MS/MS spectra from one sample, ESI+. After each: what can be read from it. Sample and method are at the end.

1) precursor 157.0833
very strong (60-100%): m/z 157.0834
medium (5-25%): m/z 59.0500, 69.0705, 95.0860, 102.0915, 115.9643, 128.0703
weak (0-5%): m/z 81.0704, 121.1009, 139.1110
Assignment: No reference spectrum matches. Formula: undetermined. Retention time: 839 s.

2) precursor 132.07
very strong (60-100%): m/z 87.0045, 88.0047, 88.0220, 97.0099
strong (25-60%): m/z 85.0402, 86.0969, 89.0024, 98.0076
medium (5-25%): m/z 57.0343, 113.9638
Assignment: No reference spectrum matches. Formula: undetermined. Retention time: 840 s.

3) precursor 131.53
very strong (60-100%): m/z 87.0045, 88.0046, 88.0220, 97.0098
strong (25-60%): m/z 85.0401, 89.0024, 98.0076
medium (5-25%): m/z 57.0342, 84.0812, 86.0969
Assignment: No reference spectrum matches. Formula: undetermined. Retention time: 840 s.

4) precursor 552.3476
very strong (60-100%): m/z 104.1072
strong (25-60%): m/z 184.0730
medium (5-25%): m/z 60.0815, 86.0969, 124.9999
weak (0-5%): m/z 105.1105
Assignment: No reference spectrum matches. Formula: undetermined. Small ions: 104.1072 C5H14NO+, 86.0969 C5H12N+, 60.0815 C3H10N+. Often a marker: 104.1072 (choline); isomers are possible. Retention time: 842 s.

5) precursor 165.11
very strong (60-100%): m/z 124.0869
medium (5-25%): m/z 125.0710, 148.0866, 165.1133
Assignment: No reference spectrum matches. Formula: undetermined. Retention time: 842 s.

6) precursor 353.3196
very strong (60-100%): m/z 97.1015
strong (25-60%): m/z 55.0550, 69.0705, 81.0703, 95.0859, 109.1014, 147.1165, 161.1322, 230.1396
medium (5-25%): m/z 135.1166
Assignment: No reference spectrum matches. Formula: undetermined. Small ions: 109.1014 C8H13+, 97.1015 C7H13+, 95.0859 C7H11+, 81.0703 C6H9+, 69.0705 C5H9+. Retention time: 843 s.

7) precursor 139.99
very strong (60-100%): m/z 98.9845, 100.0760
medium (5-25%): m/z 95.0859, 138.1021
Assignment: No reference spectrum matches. Formula: undetermined. Retention time: 843 s.

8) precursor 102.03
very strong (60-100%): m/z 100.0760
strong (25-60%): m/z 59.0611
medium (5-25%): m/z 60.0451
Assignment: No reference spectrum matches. Formula: undetermined. Retention time: 844 s.

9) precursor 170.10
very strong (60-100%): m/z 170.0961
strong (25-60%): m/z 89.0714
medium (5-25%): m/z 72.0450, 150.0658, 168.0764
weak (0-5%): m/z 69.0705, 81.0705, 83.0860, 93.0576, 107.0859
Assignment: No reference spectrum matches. Formula: undetermined. Small ions: 107.0859 C8H11+, 89.0714 C3H9N2O+, 83.0860 C6H11+, 81.0705 C6H9+, 69.0705 C5H9+. Retention time: 845 s.

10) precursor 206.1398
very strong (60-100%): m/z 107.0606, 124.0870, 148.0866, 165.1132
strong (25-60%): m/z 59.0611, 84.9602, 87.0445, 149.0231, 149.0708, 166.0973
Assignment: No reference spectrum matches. Formula: undetermined. Small ions: 124.0870 C6H10N3+, 107.0606 C6H7N2+, 87.0445 C4H7O2+, 59.0611 C2H7N2+. Retention time: 845 s.

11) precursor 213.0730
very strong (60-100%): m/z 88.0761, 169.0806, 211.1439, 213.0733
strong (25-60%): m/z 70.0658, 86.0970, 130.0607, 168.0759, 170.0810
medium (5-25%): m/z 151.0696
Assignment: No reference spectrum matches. Formula: undetermined. Retention time: 851 s.

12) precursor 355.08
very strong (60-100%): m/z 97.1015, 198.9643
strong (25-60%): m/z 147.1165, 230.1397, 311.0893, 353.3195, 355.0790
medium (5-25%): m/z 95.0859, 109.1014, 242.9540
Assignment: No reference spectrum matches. Formula: undetermined. Small ions: 109.1014 C8H13+, 97.1015 C7H13+, 95.0859 C7H11+. Retention time: 851 s.

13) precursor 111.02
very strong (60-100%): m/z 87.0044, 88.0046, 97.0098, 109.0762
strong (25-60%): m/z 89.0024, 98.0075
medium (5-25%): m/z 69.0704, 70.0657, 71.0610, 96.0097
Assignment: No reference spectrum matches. Formula: undetermined. Retention time: 852 s.

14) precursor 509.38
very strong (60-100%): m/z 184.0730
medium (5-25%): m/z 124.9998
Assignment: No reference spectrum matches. Formula: undetermined. Retention time: 855 s.

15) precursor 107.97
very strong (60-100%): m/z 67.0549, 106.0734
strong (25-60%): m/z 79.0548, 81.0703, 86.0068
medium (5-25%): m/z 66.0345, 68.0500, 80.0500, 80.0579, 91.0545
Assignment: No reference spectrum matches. Formula: undetermined. Retention time: 855 s.

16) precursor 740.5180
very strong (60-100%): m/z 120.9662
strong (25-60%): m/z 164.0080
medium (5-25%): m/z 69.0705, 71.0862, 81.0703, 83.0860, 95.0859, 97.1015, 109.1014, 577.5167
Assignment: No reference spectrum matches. Formula: undetermined. Small ions: 109.1014 C8H13+, 97.1015 C7H13+, 95.0859 C7H11+, 83.0860 C6H11+, 81.0703 C6H9+, 71.0862 C5H11+, 69.0705 C5H9+. Retention time: 857 s.

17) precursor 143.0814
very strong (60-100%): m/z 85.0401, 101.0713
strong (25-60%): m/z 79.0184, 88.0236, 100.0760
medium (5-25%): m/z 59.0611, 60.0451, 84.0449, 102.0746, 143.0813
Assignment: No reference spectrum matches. Formula: undetermined. Small ions: 101.0713 C4H9N2O+, 100.0760 C5H10NO+, 85.0401 C3H5N2O+, 84.0449 C4H6NO+, 60.0451 C2H6NO+, 59.0611 C2H7N2+. Retention time: 858 s.

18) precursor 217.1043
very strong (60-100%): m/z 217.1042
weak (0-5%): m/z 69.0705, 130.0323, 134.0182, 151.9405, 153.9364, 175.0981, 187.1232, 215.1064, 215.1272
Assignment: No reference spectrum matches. Formula: undetermined. Retention time: 860 s.

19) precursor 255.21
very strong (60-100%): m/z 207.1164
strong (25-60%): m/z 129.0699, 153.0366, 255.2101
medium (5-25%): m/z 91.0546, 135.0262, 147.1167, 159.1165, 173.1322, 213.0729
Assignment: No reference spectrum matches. Formula: undetermined. Small ions: 129.0699 C10H9+, 91.0546 C7H7+. Often a marker: 91.0546 (benzyl or tropylium); isomers are possible. Retention time: 861 s.

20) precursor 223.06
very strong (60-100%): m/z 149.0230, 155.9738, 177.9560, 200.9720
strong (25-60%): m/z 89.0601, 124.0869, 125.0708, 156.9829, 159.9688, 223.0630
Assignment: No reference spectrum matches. Formula: undetermined. Small ions: 89.0601 C4H9O2+. Often a marker: 89.0601 (polyethylene glycol unit); isomers are possible. Retention time: 861 s.

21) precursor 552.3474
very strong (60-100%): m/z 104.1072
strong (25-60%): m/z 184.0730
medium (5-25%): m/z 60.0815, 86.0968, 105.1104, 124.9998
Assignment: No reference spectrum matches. Formula: undetermined. Small ions: 104.1072 C5H14NO+, 86.0968 C5H12N+, 60.0815 C3H10N+. Often a marker: 104.1072 (choline); isomers are possible. Retention time: 865 s.

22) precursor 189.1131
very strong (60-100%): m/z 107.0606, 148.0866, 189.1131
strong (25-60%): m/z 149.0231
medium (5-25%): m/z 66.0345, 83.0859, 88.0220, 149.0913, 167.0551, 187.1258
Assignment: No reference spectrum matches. Formula: undetermined. Small ions: 107.0606 C6H7N2+, 83.0859 C6H11+, 66.0345 C4H4N+. Retention time: 867 s.

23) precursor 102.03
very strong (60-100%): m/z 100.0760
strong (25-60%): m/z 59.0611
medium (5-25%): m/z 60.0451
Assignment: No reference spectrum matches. Formula: undetermined. Retention time: 868 s.

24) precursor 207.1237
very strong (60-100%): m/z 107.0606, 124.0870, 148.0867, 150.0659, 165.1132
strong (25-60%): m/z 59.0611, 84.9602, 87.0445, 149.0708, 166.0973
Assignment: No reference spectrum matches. Formula: undetermined. Small ions: 124.0870 C6H10N3+, 107.0606 C6H7N2+, 87.0445 C4H7O2+, 59.0611 C2H7N2+. Retention time: 868 s.

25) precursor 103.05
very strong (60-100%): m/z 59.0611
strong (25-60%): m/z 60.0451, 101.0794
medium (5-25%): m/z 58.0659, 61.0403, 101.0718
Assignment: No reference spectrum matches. Formula: undetermined. Small ions: 60.0451 C2H6NO+, 59.0611 C2H7N2+. Retention time: 868 s.

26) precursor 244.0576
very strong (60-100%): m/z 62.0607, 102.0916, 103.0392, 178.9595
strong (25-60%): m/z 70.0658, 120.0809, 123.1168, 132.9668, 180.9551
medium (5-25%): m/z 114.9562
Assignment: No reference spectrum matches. Formula: undetermined. Small ions: 120.0809 C8H10N+, 103.0392 C4H7O3+, 102.0916 C5H12NO+, 70.0658 C4H8N+, 62.0607 C2H8NO+. Often a marker: 120.0809 (phenylalanine immonium), 70.0658 (proline immonium); isomers are possible. Retention time: 869 s.

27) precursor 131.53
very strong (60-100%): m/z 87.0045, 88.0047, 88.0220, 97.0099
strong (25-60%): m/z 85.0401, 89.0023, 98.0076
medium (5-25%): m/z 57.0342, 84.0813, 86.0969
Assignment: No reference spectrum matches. Formula: undetermined. Retention time: 869 s.

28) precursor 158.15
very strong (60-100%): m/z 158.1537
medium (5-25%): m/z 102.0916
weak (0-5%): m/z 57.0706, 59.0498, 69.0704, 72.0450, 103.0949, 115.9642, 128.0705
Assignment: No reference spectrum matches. Formula: undetermined. Retention time: 871 s.

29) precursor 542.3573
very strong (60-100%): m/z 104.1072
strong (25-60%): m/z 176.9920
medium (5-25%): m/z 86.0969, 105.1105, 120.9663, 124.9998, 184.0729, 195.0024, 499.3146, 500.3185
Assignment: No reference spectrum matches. Formula: undetermined. Small ions: 104.1072 C5H14NO+, 86.0969 C5H12N+. Often a marker: 104.1072 (choline); isomers are possible. Retention time: 872 s.

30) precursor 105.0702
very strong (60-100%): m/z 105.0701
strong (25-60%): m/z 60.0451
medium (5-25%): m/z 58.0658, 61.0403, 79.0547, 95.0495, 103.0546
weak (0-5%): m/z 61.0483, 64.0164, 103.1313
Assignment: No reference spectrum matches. Formula: undetermined. Small ions: 103.0546 C8H7+, 79.0547 C6H7+. Retention time: 873 s.

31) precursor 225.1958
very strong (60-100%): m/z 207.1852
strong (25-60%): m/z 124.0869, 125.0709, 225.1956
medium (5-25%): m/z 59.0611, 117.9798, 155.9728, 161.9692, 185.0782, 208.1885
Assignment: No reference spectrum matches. Formula: undetermined. Small ions: 125.0709 C6H9N2O+, 59.0611 C2H7N2+. Retention time: 874 s.

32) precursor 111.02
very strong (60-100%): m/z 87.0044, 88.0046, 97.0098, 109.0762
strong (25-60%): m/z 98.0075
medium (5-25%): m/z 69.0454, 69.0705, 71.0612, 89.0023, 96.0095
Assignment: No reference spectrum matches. Formula: undetermined. Retention time: 875 s.

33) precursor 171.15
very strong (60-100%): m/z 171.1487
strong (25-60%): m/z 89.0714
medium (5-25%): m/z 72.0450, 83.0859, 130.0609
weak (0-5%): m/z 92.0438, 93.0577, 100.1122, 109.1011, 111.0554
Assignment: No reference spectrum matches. Formula: undetermined. Small ions: 109.1011 C8H13+, 100.1122 C6H14N+, 89.0714 C3H9N2O+, 83.0859 C6H11+, 72.0450 C3H6NO+. Retention time: 875 s.

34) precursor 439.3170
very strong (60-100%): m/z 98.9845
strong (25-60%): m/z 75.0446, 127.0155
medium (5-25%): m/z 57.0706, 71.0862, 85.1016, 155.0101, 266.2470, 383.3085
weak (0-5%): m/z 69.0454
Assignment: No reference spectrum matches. Formula: undetermined. Small ions: 85.1016 C6H13+, 75.0446 C3H7O2+, 71.0862 C5H11+. Retention time: 876 s.

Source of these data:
Species: Nostoc punctiforme
Instrument: Q Exactive
Preparation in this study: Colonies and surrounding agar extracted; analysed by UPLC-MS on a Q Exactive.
Genotype: pks2 knockout
Extract: colony and surrounding agar
Medium: BG11 agar (with nitrogen)
Strain: ATCC 29133 (PCC 73102)
Title: Nostoc punctiforme ATCC 29133
MassIVE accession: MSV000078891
